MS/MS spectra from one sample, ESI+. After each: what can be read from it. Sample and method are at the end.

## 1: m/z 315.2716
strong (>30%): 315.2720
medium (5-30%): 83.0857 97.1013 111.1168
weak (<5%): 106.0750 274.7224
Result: Small ions: 111.1168 C8H15+, 97.1013 C7H13+, 83.0857 C6H11+. Tentative formulas, best first: C19H39OS+, score 0.09. Observed at 14.0 min.

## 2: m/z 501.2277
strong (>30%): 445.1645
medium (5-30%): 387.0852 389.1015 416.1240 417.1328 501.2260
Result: Mass differences fit C4H8 to 445.1645. Tentative formulas, best first: C31H33O6+, score 0.47. Observed at 14.1 min.

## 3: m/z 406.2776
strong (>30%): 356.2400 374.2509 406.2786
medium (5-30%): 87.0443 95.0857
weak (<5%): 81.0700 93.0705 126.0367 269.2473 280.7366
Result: Mass differences fit CH4O to 374.2509. Small ions: 95.0857 C7H11+, 87.0443 C4H7O2+. Tentative formulas, best first: C24H40NO2S+, score 0.26. Observed at 14.1 min.

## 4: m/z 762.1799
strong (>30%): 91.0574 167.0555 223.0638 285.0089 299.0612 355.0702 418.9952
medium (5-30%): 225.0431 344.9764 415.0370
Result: Likely siloxane background ion. Observed at 14.2 min.

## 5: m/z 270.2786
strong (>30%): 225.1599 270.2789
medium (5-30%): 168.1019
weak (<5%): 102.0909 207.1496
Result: Tentative composition C17H36NO+. The call may need more than this one scan. Observed at 14.3 min.

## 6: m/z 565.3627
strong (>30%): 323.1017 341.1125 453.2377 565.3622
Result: Tentative formulas, best first: C34H49N2O5+, score 0.31. Observed at 14.5 min.

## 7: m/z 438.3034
strong (>30%): 370.2567 [C24H36NS+ (loss of CH8O3)] 388.2671 [C24H38NOS+ (loss of CH6O2)] 420.2930 [C25H42NO2S+ (loss of H2O)]
medium (5-30%): 152.0529 [C8H10NS+] 360.2722 [C23H38NS+ (loss of C2H6O3)]
weak (<5%): 95.0856
Result: Ion C25H44NO3S+, likely [M+H]+ of C25H43NO3S; structure open. Observed at 14.7 min.

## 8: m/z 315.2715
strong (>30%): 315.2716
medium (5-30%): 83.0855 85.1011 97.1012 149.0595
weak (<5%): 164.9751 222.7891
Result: Small ions: 97.1012 C7H13+, 85.1011 C6H13+, 83.0855 C6H11+. Observed at 14.8 min.

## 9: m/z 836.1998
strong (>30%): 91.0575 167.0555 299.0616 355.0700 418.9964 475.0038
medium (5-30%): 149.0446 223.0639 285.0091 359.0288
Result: Likely siloxane background ion. Observed at 14.9 min.

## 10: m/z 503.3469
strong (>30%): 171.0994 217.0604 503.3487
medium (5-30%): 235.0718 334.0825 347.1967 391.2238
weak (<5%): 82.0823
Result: Tentative formulas, best first: C25H53NaO6P+, score 0.22. Observed at 15.1 min.

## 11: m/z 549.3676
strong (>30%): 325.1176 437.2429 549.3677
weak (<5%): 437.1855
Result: Tentative formulas, best first: C34H49N2O4+, score 0.23. Observed at 15.2 min.

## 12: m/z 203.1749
strong (>30%): 158.1176 [C8H16NO2+ (loss of C2H7N)] 185.1648 [C10H21N2O+ (loss of H2O)] 203.1754 [C10H23N2O2+ precursor]
medium (5-30%): 84.9597 86.0965 [C5H12N+] 103.1229 [C5H15N2+] 111.9684 140.1070 [C8H14NO+ (loss of C2H9NO)] 142.0858 162.0078
Result: Ion C10H23N2O2+, likely [M+H]+ of C10H22N2O2; structure open. Observed at 15.5 min.

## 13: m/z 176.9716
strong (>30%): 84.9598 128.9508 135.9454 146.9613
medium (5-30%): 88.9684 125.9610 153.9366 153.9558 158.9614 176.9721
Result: Likely inorganic or metal-containing ion. Observed at 15.6 min.

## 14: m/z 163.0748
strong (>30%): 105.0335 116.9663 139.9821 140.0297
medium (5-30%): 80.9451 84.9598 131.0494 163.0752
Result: The ion is C10H11O2+. Some main peaks are unassigned, so the spectrum may be mixed. Observed at 15.7 min.

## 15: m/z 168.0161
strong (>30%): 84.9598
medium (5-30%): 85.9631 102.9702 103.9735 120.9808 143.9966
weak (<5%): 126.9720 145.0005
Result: Likely inorganic or metal-containing ion. Observed at 15.7 min.

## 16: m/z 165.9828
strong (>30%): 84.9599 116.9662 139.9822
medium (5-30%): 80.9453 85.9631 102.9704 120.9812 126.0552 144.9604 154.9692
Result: Likely inorganic or metal-containing ion. Observed at 16.3 min.

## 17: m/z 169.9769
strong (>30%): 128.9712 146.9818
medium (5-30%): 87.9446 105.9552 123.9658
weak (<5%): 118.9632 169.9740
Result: Likely inorganic or metal-containing ion. Observed at 16.4 min.

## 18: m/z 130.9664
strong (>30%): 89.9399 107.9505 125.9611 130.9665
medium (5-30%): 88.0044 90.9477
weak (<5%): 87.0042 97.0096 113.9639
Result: Likely inorganic or metal-containing ion. Observed at 16.4 min.

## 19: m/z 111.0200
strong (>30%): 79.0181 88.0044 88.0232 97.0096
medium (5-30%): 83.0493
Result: Not annotated. Observed at 16.6 min.

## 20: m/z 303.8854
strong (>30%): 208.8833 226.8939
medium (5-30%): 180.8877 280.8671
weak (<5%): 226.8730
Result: Likely inorganic or metal-containing ion. Observed at 16.8 min.

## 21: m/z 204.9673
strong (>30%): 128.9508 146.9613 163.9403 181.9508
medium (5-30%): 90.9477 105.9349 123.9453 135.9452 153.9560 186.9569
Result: Likely inorganic or metal-containing ion. Observed at 16.9 min.
